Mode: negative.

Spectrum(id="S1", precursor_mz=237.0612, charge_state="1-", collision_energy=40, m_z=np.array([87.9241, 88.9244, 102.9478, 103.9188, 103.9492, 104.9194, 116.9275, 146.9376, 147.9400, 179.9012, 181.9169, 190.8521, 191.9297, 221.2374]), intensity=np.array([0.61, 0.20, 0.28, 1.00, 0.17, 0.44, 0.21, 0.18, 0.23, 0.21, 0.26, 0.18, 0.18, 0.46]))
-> Reads as inorganic or metal-containing ion. The spectrum may be mixed. RT 3.7 min.

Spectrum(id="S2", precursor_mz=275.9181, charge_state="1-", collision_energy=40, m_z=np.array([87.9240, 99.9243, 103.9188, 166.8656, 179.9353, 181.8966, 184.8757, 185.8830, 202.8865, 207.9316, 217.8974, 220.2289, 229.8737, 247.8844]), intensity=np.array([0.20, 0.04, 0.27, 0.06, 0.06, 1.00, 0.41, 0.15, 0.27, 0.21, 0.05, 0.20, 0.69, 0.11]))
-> Reads as inorganic or metal-containing ion. The spectrum may be mixed. RT 3.8 min.

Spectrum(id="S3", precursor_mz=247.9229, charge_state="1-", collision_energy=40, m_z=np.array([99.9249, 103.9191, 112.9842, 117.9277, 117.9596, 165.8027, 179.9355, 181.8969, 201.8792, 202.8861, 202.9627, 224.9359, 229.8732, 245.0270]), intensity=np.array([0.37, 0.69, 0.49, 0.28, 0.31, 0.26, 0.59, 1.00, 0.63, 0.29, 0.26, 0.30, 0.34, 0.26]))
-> Reads as inorganic or metal-containing ion. The spectrum may be mixed. RT 3.8 min.

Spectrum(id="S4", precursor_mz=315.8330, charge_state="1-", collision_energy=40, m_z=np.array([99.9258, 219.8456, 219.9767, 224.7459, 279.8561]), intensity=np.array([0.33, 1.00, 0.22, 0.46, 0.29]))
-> Reads as inorganic or metal-containing ion. RT 3.7 min.

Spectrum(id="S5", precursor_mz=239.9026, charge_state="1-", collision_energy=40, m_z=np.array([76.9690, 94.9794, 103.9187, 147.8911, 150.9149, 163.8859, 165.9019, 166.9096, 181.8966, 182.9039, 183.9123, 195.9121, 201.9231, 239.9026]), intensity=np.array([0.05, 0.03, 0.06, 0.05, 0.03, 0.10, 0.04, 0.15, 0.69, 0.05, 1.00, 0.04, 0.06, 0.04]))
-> Reads as inorganic or metal-containing ion. RT 3.7 min.

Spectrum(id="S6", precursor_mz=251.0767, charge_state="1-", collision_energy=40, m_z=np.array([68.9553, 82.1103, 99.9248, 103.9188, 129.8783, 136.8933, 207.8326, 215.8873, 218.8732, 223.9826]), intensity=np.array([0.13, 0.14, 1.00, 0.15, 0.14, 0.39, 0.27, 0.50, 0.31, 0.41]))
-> Reads as inorganic or metal-containing ion. The spectrum may be mixed. RT 3.7 min.

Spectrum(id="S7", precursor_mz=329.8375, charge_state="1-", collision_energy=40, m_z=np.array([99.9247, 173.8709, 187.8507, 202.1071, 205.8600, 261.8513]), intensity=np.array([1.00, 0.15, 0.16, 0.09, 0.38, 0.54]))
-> Reads as inorganic or metal-containing ion. RT 3.7 min.

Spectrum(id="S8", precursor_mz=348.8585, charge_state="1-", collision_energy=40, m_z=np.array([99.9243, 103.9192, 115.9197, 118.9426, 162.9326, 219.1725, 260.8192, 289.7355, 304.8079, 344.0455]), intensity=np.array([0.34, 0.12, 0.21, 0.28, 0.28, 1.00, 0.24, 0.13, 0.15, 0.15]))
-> Reads as inorganic or metal-containing ion. RT 3.8 min.

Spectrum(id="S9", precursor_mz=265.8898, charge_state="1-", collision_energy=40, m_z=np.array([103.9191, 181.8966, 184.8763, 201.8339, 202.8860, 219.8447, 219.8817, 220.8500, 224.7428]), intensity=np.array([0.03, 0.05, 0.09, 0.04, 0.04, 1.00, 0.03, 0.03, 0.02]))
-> Reads as inorganic or metal-containing ion. The spectrum may be mixed. RT 3.7 min.

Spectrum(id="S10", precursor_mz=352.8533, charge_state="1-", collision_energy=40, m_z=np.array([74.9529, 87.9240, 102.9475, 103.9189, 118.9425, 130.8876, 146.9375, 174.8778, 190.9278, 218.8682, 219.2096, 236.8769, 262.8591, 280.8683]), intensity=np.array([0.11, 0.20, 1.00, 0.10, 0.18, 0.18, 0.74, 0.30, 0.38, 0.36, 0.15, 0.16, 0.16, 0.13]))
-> Reads as inorganic or metal-containing ion. RT 3.7 min.

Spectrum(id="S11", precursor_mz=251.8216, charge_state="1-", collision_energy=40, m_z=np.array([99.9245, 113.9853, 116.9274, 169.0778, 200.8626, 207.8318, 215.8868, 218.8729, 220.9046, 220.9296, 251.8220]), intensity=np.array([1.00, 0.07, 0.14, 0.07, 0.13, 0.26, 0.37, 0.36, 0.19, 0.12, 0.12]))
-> Reads as inorganic or metal-containing ion. The spectrum may be mixed. RT 3.8 min.

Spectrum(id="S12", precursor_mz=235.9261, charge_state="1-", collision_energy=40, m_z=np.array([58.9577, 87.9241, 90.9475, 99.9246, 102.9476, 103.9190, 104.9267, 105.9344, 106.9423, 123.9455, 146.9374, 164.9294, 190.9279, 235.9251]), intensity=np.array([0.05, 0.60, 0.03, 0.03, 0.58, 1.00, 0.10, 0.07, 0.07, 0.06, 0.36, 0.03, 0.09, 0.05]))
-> Reads as inorganic or metal-containing ion. RT 3.7 min.

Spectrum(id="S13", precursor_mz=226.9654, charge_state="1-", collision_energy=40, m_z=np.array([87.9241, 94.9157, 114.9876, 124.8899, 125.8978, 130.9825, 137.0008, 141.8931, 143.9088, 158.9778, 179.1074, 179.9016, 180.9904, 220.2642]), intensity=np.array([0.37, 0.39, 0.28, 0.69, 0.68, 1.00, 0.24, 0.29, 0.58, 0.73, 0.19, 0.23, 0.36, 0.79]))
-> Reads as inorganic or metal-containing ion. The spectrum may be mixed. RT 3.7 min.

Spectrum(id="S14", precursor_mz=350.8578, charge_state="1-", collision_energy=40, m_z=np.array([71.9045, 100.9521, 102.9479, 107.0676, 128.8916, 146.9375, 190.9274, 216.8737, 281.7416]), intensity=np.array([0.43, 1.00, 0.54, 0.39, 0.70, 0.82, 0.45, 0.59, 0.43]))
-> Reads as inorganic or metal-containing ion. RT 3.8 min.

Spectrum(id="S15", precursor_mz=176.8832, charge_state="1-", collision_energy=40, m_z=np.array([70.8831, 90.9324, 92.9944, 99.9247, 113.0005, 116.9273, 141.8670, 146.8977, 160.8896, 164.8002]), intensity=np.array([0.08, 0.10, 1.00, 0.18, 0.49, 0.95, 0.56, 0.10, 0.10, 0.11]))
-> Reads as inorganic or metal-containing ion. The spectrum may be mixed. RT 3.8 min.

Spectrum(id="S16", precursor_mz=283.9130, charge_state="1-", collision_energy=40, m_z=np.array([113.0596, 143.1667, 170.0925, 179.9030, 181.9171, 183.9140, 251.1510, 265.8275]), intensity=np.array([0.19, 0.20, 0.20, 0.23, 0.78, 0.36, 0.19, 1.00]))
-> Reads as inorganic or metal-containing ion. RT 3.7 min.

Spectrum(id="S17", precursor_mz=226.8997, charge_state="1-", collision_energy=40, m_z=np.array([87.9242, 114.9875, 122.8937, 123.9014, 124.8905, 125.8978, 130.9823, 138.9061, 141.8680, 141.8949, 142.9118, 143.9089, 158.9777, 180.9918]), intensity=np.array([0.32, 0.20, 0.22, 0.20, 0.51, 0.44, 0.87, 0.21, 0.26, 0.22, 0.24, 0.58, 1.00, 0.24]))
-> Reads as inorganic or metal-containing ion. The spectrum may be mixed. RT 3.8 min.

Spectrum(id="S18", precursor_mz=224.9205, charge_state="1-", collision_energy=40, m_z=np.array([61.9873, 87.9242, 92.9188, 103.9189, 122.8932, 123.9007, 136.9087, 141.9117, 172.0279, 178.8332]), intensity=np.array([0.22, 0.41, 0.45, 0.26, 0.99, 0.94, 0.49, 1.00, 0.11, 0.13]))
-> Reads as inorganic or metal-containing ion. The spectrum may be mixed. RT 3.8 min.

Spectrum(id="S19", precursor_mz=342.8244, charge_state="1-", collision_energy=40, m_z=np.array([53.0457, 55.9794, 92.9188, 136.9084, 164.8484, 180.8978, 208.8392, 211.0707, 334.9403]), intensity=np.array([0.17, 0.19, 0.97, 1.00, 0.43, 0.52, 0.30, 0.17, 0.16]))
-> Reads as inorganic or metal-containing ion. RT 3.8 min.

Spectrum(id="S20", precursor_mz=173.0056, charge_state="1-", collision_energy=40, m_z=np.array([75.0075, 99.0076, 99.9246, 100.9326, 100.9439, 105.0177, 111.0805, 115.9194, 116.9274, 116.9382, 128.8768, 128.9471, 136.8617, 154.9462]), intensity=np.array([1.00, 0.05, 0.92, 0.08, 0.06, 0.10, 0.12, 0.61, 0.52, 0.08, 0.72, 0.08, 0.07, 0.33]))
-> Reads as inorganic or metal-containing ion. The spectrum may be mixed. RT 3.7 min.

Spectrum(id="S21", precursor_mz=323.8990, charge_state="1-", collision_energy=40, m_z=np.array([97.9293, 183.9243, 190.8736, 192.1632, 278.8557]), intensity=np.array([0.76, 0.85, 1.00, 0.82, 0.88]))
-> Reads as inorganic or metal-containing ion. RT 3.7 min.

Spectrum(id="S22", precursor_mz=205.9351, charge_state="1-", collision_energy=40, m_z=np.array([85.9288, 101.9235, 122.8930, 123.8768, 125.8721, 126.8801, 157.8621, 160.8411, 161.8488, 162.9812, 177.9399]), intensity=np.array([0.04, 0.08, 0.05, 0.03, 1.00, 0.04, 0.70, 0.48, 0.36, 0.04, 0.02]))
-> Reads as inorganic or metal-containing ion. The spectrum may be mixed. RT 3.8 min.

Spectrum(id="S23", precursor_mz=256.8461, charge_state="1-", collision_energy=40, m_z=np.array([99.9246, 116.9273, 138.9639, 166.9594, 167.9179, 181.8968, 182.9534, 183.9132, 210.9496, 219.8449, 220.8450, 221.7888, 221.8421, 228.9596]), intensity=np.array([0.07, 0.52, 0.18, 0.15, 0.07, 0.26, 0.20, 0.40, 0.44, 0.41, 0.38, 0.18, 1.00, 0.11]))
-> Reads as inorganic or metal-containing ion. The spectrum may be mixed. RT 3.8 min.

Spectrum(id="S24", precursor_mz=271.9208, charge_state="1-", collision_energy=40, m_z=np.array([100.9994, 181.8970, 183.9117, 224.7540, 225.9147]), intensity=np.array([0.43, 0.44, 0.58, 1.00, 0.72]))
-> Reads as inorganic or metal-containing ion. RT 3.8 min.

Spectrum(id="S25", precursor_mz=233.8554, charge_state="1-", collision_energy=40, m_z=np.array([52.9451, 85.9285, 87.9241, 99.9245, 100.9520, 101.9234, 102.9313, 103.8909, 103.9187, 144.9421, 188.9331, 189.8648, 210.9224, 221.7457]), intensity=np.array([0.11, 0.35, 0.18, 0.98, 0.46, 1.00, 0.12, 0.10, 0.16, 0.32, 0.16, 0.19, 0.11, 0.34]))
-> Reads as inorganic or metal-containing ion. The spectrum may be mixed. RT 3.8 min.

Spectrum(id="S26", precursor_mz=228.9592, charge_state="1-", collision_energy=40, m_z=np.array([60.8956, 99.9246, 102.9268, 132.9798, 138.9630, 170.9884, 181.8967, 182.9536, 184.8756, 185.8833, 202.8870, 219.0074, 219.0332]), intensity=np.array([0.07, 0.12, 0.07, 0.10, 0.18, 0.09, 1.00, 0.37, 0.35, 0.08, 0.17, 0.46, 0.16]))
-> Reads as inorganic or metal-containing ion. The spectrum may be mixed. RT 3.7 min.

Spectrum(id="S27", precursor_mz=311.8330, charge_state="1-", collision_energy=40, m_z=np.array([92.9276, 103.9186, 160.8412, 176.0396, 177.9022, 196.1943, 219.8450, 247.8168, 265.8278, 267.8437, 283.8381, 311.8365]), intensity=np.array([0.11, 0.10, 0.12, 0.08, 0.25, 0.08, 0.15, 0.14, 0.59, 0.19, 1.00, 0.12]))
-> Reads as inorganic or metal-containing ion. RT 3.8 min.

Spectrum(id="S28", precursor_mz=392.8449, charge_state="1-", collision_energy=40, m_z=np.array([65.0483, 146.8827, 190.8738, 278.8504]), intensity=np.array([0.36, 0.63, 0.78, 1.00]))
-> Reads as inorganic or metal-containing ion. RT 3.7 min.

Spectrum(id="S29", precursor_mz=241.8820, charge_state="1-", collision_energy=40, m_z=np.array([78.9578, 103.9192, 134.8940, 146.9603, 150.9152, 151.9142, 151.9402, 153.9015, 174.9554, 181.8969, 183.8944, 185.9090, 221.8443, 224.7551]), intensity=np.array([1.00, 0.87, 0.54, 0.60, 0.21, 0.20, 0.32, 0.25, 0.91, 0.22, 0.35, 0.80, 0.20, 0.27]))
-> Reads as inorganic or metal-containing ion. The spectrum may be mixed. RT 3.8 min.

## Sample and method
Organism: Edwardsiella tarda
MS platform: Agilent 6470A
Strain: ATCC 15947
Material: Bacterial cells
Treatment: control (no arginine)
Medium: M9 minimal medium
Time: 5 h
Run details: sample source: Wild-type
Dataset: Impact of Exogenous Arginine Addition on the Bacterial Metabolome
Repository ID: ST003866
